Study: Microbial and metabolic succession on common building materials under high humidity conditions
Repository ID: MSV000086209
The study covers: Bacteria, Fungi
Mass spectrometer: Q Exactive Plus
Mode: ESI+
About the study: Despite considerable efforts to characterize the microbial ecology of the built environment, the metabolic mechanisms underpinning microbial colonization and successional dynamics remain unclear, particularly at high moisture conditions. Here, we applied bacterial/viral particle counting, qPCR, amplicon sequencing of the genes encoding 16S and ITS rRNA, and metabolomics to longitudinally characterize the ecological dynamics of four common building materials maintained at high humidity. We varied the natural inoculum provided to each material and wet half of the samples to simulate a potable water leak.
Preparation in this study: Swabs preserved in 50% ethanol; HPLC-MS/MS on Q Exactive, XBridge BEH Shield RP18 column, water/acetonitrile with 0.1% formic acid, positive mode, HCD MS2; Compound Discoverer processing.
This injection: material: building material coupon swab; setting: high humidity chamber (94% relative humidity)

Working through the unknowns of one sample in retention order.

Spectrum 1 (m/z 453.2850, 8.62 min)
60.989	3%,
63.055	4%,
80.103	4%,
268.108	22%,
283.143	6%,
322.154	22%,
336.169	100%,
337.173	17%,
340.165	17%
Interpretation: Ion formula probably C26H37N4O3+.
Assigned peaks: 268.108 C15H14N3O2+ (loss of C11H23NO) | 283.143 C17H19N2O2+ (loss of C9H18N2O) | 322.154 C19H20N3O2+ (loss of C7H17NO) | 336.169 C20H22N3O2+ (loss of C6H15NO) | 340.165 C19H22N3O3+ (loss of C7H15N)

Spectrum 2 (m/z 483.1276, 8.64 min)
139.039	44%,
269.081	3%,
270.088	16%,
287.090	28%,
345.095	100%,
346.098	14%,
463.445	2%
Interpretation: Candidate ion formulas, none certain: C17H29N2O10P2+ 0.11. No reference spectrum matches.

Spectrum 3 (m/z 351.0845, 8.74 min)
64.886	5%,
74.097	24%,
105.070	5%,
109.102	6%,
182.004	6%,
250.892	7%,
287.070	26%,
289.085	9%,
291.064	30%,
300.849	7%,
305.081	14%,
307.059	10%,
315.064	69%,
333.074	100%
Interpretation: Mass differences fit H2O to 333.074, 2 H2O to 315.064, C2H4O2 to 291.064, CH2O2 + H2O to 287.070. Fragments with one fitting formula: 109.102 C8H13+, 105.070 C8H9+, 74.097 C4H12N+. Candidate ion formulas, none certain: C12H19N2O8S+ 0.36. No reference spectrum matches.

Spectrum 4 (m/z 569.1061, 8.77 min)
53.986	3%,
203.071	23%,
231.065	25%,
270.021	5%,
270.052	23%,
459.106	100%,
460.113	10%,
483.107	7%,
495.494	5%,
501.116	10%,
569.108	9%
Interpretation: Candidate ion formulas, none certain: C31H21O11+ 0.55. Top candidate: [M+H]+ of C31H20O11. Assuming C31H21O11+: peaks explained: 483.107 C28H19O8+, 231.065 C13H11O4+, 203.071 C12H11O3+. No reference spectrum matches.

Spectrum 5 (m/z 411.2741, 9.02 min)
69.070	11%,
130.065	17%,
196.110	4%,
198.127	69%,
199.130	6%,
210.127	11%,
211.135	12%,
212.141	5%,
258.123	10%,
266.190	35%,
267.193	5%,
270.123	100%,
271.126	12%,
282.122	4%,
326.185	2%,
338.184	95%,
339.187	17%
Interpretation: Ion formula probably C24H35N4O2+. Another ion of the same compound would help confirm this.
Assigned peaks: 69.070 C5H9+ | 130.065 C9H8N+ | 198.127 C14H16N+ | 210.127 C15H16N+ | 211.135 C15H17N+• | 258.123 C14H16N3O2+ (loss of C10H19N) | 266.190 C19H24N+ (loss of C5H11N3O2) | 270.123 C15H16N3O2+ (loss of C9H19N) | 338.184 C20H24N3O2+ (loss of C4H11N)

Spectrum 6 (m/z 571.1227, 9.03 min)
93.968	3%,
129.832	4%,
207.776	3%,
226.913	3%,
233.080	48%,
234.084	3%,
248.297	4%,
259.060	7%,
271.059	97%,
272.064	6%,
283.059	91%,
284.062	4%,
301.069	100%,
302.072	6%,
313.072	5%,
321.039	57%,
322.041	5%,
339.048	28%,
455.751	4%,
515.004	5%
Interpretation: C31H23O11+; most likely C31H22O11 as [M+H]+. No structure assigned.
Assigned peaks: 233.080 C13H13O4+ | 259.060 C14H11O5+ | 271.059 C15H11O5+ | 283.059 C16H11O5+ | 301.069 C16H13O6+ | 313.072 C17H13O6+ | 339.048 C18H11O7+

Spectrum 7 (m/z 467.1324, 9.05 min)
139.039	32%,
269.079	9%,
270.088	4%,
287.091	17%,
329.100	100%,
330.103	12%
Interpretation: Candidate ion formulas, none certain: C17H27N2O11S+ 0.20. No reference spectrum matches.

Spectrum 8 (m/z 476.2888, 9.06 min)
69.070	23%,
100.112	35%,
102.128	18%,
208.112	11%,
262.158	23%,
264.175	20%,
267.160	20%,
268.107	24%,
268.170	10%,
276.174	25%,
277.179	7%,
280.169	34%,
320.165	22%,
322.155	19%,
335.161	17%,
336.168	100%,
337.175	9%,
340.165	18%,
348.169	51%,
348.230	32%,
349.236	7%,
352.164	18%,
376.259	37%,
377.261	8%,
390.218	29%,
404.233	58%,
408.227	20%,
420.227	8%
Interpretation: C29H38N3O3+; most likely C29H37N3O3 as [M+H]+. No structure assigned.
Assigned peaks: 69.070 C5H9+ | 100.112 C6H14N+ | 102.128 C6H16N+ | 208.112 C15H14N+ | 262.158 C19H20N+ | 264.175 C19H22N+ | 268.107 C15H14N3O2+ | 268.170 C18H22NO+ | 276.174 C20H22N+ | 280.169 C19H22NO+ (loss of C10H16N2O2) | 320.165 C21H22NO2+ (loss of C8H16N2O) | 322.155 C19H20N3O2+ (loss of C10H18O) | 335.161 C20H21N3O2+• | 340.165 C19H22N3O3+ (loss of C10H16) | 348.169 C21H22N3O2+ (loss of C8H16O) | 348.230 C24H30NO+ (loss of C5H8N2O2) | 352.164 C20H22N3O3+ (loss of C9H16) | 376.259 C21H34N3O3+ (loss of C8H4) | 390.218 C24H28N3O2+ (loss of C5H10O) | 404.233 C25H30N3O2+ (loss of C4H8O) | 408.227 C24H30N3O3+ (loss of C5H8) | 420.227 C25H30N3O3+ (loss of C4H8)

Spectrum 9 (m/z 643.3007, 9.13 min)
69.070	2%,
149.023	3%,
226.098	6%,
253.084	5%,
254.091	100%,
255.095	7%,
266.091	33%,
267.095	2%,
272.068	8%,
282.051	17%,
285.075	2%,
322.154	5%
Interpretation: [2M+H]+ of C19H19N3O2; best candidate, uncertain: C=CC(C)(C)c1[nH]c2ccccc2c1C=c1nc(O)c(=C)[nH]c1=O. Another ion of the same compound would help confirm this.
Assigned peaks: 226.098 C13H12N3O+ | 254.091 C14H12N3O2+ | 266.091 C15H12N3O2+ | 282.051 C14H8N3O4+ | 322.154 C19H20N3O2+

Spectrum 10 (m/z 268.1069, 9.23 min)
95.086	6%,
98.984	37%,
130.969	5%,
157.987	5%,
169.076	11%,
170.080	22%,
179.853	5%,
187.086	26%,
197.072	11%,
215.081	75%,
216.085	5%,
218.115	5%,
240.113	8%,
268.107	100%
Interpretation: Mass differences fit CO to 240.113. Fragments with one fitting formula: 95.086 C7H11+. No formula scored well. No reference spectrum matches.

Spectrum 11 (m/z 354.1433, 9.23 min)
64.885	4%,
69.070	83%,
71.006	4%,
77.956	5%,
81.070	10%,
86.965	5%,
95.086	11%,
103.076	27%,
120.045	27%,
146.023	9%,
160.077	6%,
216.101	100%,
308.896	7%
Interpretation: Ion formula probably C19H20N3O4+.
Assigned peaks: 69.070 C5H9+ | 81.070 C6H9+ | 95.086 C7H11+ | 103.076 C5H11O2+ | 120.045 C7H6NO+ | 216.101 C13H14NO2+ (loss of C6H6N2O2)

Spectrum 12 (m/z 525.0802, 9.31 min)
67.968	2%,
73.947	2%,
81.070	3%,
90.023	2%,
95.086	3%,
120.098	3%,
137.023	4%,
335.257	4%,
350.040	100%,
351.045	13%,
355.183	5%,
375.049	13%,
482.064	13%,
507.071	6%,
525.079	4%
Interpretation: Candidate ion formulas, none certain: C29H17O10+ 0.87. Top candidate: [M+H]+ of C29H16O10. Assuming C29H17O10+: assigned ions: 507.071 C29H15O9+, 375.049 C21H11O7+. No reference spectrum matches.

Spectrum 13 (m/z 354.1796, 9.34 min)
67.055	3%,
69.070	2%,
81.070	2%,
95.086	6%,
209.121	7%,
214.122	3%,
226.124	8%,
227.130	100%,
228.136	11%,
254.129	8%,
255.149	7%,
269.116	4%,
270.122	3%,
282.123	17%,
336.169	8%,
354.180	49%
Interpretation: Ion formula probably C20H24N3O3+.
Assigned peaks: 95.086 C7H11+ | 227.130 C15H17NO+• | 254.129 C15H16N3O+ (loss of C5H8O2) | 255.149 C16H19N2O+ (loss of C4H5NO2) | 282.123 C16H16N3O2+ (loss of C4H8O) | 336.169 C20H22N3O2+ (loss of H2O) | 354.180 C20H24N3O3+ (precursor)

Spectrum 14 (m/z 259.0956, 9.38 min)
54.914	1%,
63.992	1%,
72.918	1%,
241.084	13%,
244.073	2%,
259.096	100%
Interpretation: Ion formula probably C15H15O4+.

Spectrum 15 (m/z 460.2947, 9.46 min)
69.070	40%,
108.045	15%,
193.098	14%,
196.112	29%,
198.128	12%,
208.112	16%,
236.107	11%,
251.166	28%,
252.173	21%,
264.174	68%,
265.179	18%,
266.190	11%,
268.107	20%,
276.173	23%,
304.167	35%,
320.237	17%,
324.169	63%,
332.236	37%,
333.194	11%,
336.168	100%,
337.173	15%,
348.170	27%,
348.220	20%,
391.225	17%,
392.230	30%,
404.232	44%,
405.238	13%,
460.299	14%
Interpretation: C29H38N3O2+; most likely C29H37N3O2 as [M+H]+. No structure assigned.
Structure candidates for C29H37N3O2 [M+H]+, most likely first: Cristatin A, C=CC(C)(C)c1[nH]c2c(CC=C(C)C)c(CC=C(C)C)ccc2c1C=C1NC(=O)C(C)NC1=O, p=0.14 | C=CC(C)(C)c1[nH]c2c(C=CC(=C)C)cc(CC=C(C)C)cc2c1CC1N=C(O)C(C)N=C1O (in silico), p=0.10 | something else, p=0.76
Assigned peaks: 69.070 C5H9+ | 108.045 C6H6NO+ | 193.098 C10H13N2O2+ | 196.112 C14H14N+ | 198.128 C14H16N+ | 208.112 C15H14N+ | 236.107 C16H14NO+ | 251.166 C18H21N+• | 252.173 C18H22N+ | 264.174 C19H22N+ (loss of C10H16N2O2) | 266.190 C19H24N+ (loss of C10H14N2O2) | 268.107 C15H14N3O2+ (loss of C14H24) | 276.173 C20H22N+ (loss of C9H16N2O2) | 320.237 C23H30N+ (loss of C6H8N2O2) | 324.169 C19H22N3O2+ (loss of C10H16) | 332.236 C24H30N+ (loss of C5H8N2O2) | 333.194 C22H25N2O+ (loss of C7H13NO) | 348.170 C21H22N3O2+ (loss of C8H16) | 348.220 C23H28N2O+• | 391.225 C24H29N3O2+• | 404.232 C25H30N3O2+ (loss of C4H8) | 460.299 C29H38N3O2+ (precursor)
